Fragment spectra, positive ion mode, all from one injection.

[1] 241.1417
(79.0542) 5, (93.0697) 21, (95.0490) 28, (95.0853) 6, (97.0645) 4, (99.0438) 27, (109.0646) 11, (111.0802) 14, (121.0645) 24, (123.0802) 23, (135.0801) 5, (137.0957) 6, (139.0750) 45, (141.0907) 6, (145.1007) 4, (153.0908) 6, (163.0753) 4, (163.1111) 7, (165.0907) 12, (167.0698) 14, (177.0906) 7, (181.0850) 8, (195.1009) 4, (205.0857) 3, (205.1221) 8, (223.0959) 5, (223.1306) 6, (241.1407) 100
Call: Neutral losses: H2O to 223.1306. Low-mass fragments fit 163.1111 C11H15O+, 153.0908 C9H13O2+, 141.0907 C8H13O2+, 137.0957 C9H13O+, 123.0802 C8H11O+, 121.0645 C8H9O+, 111.0802 C7H11O+, 109.0646 C7H9O+, 99.0438 C5H7O2+, 97.0645 C6H9O+, 95.0853 C7H11+, 95.0490 C6H7O+, 93.0697 C7H9+, 79.0542 C6H7+. Retention 2.0 min.

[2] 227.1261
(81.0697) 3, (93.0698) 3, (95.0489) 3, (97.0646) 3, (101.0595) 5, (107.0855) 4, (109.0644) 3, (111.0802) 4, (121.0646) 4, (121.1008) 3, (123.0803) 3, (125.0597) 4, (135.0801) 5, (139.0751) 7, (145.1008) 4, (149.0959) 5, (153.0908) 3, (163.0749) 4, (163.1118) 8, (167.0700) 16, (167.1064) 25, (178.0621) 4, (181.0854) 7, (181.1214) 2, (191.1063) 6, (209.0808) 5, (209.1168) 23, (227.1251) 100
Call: Neutral losses: H2O to 209.1168, 2 H2O to 191.1063, C2H6O to 181.0854. Low-mass fragments fit 163.1118 C11H15O+, 153.0908 C9H13O2+, 149.0959 C10H13O+, 125.0597 C7H9O2+, 123.0803 C8H11O+, 121.1008 C9H13+, 121.0646 C8H9O+, 111.0802 C7H11O+, 109.0644 C7H9O+, 107.0855 C8H11+, 101.0595 C5H9O2+, 97.0646 C6H9O+, 95.0489 C6H7O+, 93.0698 C7H9+, 81.0697 C6H9+. Retention 2.0 min.

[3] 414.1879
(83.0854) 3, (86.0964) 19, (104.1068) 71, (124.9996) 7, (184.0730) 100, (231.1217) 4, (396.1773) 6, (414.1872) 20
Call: A weak lead: LPC 8:1;O2, C16H32NO9P, [M+H]+. Estimated probability 0.68. Retention 2.1 min.
Annotated peaks: 414.1872: C16H33NO9P+ precursor; 396.1773: C16H31NO8P+; 231.1217: C11H19O5+; 184.0730: C5H15NO4P+; 124.9996: C2H6O4P+; 104.1068: C5H14NO+; 86.0964: C5H12N+

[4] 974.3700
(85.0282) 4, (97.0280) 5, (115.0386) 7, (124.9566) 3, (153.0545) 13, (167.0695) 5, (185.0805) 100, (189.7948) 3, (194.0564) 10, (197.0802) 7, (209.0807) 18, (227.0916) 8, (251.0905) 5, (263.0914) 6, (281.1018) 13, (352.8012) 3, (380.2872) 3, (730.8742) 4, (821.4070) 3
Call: Tentative composition C40H64NO26+. Estimated probability 0.67. Retention 2.1 min.
Annotated peaks: 281.1018: C14H17O6+; 263.0914: C14H15O5+; 251.0905: C13H15O5+; 227.0916: C11H15O5+; 209.0807: C11H13O4+; 197.0802: C10H13O4+; 185.0805: C9H13O4+; 167.0695: C9H11O3+; 153.0545: C8H9O3+; 115.0386: C5H7O3+; 97.0280: C5H5O2+

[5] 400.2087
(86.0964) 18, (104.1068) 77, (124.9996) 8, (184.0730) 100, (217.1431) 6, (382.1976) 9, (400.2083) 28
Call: A weak lead: LPC 8:0;O, C16H34NO8P, [M+H]+. Estimated probability 0.62. Retention 2.2 min.
Annotated peaks: 400.2083: C16H35NO8P+ precursor; 382.1976: C16H33NO7P+; 217.1431: C11H21O4+; 184.0730: C5H15NO4P+; 124.9996: C2H6O4P+; 104.1068: C5H14NO+; 86.0964: C5H12N+

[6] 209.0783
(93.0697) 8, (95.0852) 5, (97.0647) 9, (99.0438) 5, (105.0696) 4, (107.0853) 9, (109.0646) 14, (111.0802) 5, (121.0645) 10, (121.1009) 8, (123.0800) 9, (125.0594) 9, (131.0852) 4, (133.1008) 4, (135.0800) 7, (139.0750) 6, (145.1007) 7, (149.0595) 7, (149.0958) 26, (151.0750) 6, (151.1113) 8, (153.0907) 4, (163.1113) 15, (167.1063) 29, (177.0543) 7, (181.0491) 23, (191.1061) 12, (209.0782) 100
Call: Low-mass fragments fit 125.0594 C7H9O2+, 123.0800 C8H11O+, 111.0802 C7H11O+, 109.0646 C7H9O+, 107.0853 C8H11+, 99.0438 C5H7O2+, 97.0647 C6H9O+, 95.0852 C7H11+, 93.0697 C7H9+. Retention 2.3 min.

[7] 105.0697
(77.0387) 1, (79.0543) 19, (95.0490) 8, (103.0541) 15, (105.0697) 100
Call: Ion formula C8H9+; adduct and structure open. Retention 2.3 min.

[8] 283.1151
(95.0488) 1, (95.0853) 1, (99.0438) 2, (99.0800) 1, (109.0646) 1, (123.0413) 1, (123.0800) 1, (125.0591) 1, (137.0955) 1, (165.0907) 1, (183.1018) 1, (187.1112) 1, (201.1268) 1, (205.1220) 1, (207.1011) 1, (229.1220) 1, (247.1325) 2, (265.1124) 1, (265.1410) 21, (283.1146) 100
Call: Ion formula C12H20NaO6+; adduct and structure open. This scan alone may not settle the call. Retention 2.3 min.

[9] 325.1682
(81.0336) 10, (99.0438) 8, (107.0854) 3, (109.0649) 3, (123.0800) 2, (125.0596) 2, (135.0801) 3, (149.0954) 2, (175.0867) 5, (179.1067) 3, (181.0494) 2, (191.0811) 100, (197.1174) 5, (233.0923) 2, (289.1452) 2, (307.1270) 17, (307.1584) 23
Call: Formula candidates: C15H25N4O2S+ (score 0.53, explains 78%). If right, neutral C15H24N4O2S, [M+H]+. Assuming C15H25N4O2S+: peaks explained: 307.1584 C15H23N4OS+, 191.0811 C10H11N2O2+, 175.0867 C10H11N2O+, 99.0438 C5H7O2+, 81.0336 C5H5O+. Neutral losses: H2O to 307.1584. Retention 2.4 min.

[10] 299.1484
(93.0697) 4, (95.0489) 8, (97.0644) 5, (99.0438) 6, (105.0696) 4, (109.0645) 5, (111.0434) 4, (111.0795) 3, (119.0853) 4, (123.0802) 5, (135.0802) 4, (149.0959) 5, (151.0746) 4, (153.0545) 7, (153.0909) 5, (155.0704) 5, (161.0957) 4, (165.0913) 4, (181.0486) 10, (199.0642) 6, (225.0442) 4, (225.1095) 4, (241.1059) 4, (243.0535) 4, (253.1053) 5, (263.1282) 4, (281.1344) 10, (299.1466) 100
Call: Tentative composition C15H23O6+. This scan alone may not settle the call. Estimated probability 0.81. Retention 2.4 min.
Structure candidates for C15H22O6 [M+H]+, most likely first: COC(OC(C)=O)C1(C)C(=O)CC(=O)C(C)C2CCC1O2 10%; other 90%
Annotated peaks: 299.1466: C15H23O6+ precursor; 263.1282: C15H19O4+; 241.1059: C12H17O5+; 181.0486: C9H9O4+; 165.0913: C10H13O2+; 161.0957: C11H13O+; 155.0704: C8H11O3+; 153.0909: C9H13O2+; 153.0545: C8H9O3+; 151.0746: C9H11O2+; 149.0959: C10H13O+; 123.0802: C8H11O+; 119.0853: C9H11+; 111.0795: C7H11O+; 111.0434: C6H7O2+; 109.0645: C7H9O+; 105.0696: C8H9+; 99.0438: C5H7O2+; 97.0644: C6H9O+; 95.0489: C6H7O+; 93.0697: C7H9+

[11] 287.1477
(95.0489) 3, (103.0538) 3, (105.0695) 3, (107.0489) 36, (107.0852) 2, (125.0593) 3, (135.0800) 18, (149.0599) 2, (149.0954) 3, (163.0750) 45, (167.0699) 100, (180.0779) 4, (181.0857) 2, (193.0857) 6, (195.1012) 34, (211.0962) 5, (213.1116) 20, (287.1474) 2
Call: [M+H]+ of C14H22O6; best candidate, uncertain: COc1cc(CCCO)cc(OC)c1OC(CO)CO. Class: Benzene and substituted derivatives. Estimated probability 0.67. Retention 2.4 min.
Structure candidates for C14H22O6 [M+H]+, most likely first: COc1cc(CCCO)cc(OC)c1OC(CO)CO 67%; other 33%
Annotated peaks: 287.1474: C14H23O6+ precursor; 213.1116: C11H17O4+; 211.0962: C11H15O4+; 195.1012: C11H15O3+; 193.0857: C11H13O3+; 167.0699: C9H11O3+; 107.0489: C7H7O+

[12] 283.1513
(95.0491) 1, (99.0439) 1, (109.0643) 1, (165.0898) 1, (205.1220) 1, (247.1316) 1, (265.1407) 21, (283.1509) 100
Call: C13H24NaO5+; most likely C13H24O5 as [M+Na]+. No structure assigned. Estimated probability 0.81. Retention 2.4 min.
Annotated peaks: 283.1509: C13H24NaO5+ precursor; 265.1407: C13H22NaO4+; 99.0439: C5H7O2+

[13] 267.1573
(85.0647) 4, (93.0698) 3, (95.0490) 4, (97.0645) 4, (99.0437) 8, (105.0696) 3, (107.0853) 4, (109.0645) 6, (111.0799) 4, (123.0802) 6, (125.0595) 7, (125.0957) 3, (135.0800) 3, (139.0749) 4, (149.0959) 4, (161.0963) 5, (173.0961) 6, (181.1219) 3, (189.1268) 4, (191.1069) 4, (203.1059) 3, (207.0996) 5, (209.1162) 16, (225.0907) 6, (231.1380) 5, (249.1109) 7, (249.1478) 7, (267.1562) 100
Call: Neutral losses: H2O to 249.1478. Low-mass fragments fit 149.0959 C10H13O+, 125.0595 C7H9O2+, 123.0802 C8H11O+, 111.0799 C7H11O+, 109.0645 C7H9O+, 107.0853 C8H11+, 105.0696 C8H9+, 99.0437 C5H7O2+, 97.0645 C6H9O+, 95.0490 C6H7O+, 93.0698 C7H9+, 85.0647 C5H9O+. Retention 2.4 min.

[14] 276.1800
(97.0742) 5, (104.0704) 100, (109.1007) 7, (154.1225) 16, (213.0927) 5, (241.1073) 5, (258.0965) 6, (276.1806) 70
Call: Tentative composition C13H26NO5+. Estimated probability 0.80. Retention 2.4 min.
Annotated peaks: 276.1806: C13H26NO5+ precursor; 154.1225: C9H16NO+; 109.1007: C8H13+; 104.0704: C4H10NO2+

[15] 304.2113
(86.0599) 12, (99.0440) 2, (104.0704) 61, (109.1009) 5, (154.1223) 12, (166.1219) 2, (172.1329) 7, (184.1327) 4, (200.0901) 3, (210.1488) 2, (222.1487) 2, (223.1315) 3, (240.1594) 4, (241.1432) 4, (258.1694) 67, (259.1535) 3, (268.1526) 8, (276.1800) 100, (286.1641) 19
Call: A weak lead: CAR 8:0;O, C15H29NO5, [M+H]+. This scan alone may not settle the call. Estimated probability 0.63. Retention 2.4 min.
Annotated peaks: 276.1800: C13H26NO5+; 258.1694: C13H24NO4+; 240.1594: C13H22NO3+; 172.1329: C9H18NO2+; 154.1223: C9H16NO+; 109.1009: C8H13+; 104.0704: C4H10NO2+; 86.0599: C4H8NO+

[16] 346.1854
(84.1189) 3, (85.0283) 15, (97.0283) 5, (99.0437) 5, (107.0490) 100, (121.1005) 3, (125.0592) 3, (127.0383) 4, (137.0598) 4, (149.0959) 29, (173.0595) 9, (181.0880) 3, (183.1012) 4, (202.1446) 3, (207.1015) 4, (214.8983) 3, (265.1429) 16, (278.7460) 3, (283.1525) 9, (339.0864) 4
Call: Tentatively Rhododendrin, CC(CCc1ccc(O)cc1)OC1OC(CO)C(O)C(O)C1O or a related isomer (C16H24O7, [M+NH4]+). Estimated probability 0.56. Retention 2.5 min.
Structure candidates for C16H24O7 [M+NH4]+, most likely first: Rhododendrin, CC(CCc1ccc(O)cc1)OC1OC(CO)C(O)C(O)C1O 56%; CC(O)CCc1ccc(OC2OC(CO)C(O)C(O)C2O)cc1 12%; other 32%
Annotated peaks: 283.1525: C15H23O5+; 265.1429: C15H21O4+; 183.1012: C10H15O3+; 173.0595: C11H9O2+; 149.0959: C10H13O+; 107.0490: C7H7O+; 99.0437: C5H7O2+; 97.0283: C5H5O2+; 85.0283: C4H5O2+

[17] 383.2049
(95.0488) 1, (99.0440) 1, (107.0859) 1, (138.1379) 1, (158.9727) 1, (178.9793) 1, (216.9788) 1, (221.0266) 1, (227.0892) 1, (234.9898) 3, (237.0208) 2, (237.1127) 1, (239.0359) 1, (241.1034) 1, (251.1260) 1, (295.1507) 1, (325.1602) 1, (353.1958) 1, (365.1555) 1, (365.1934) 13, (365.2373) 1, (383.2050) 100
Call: C18H32NaO7+; most likely C18H32O7 as [M+Na]+. No structure assigned. This scan alone may not settle the call. Estimated probability 0.73. Retention 2.5 min.
Annotated peaks: 383.2050: C18H32NaO7+ precursor; 365.1934: C18H30NaO6+; 295.1507: C14H24NaO5+; 241.1034: C10H18NaO5+; 227.0892: C9H16NaO5+; 107.0859: C8H11+; 99.0440: C5H7O2+; 95.0488: C6H7O+

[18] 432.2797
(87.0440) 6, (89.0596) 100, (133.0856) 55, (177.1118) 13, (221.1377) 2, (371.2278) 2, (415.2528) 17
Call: Likely Nonaethylene glycol, OCCOCCOCCOCCOCCOCCOCCOCCOCCO (C18H38O10, [M+NH4]+). Class: Organooxygen compounds. Estimated probability 0.88. Retention 2.6 min.
Structure candidates for C18H38O10 [M+NH4]+, most likely first: Nonaethylene glycol, OCCOCCOCCOCCOCCOCCOCCOCCOCCO 88%; other 12%
Annotated peaks: 415.2528: C18H39O10+; 177.1118: C8H17O4+; 133.0856: C6H13O3+; 89.0596: C4H9O2+; 87.0440: C4H7O2+

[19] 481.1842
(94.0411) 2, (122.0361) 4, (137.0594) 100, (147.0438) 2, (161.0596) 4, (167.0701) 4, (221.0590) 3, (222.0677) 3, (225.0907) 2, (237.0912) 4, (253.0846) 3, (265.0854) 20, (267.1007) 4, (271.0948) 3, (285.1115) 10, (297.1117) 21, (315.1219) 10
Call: Tentative composition C27H29O8+. Estimated probability 0.86. Retention 2.6 min.
Annotated peaks: 315.1219: C18H19O5+; 297.1117: C18H17O4+; 285.1115: C17H17O4+; 265.0854: C17H13O3+; 237.0912: C16H13O2+; 137.0594: C8H9O2+

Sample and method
Study organism: Homo sapiens
Acquired on: Q Exactive
Study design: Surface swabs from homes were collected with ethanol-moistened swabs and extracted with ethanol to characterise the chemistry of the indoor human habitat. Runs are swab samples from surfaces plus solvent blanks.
Setting: house
Extract: ethanol
Material: surface swab
Study: Homechem LCMS data
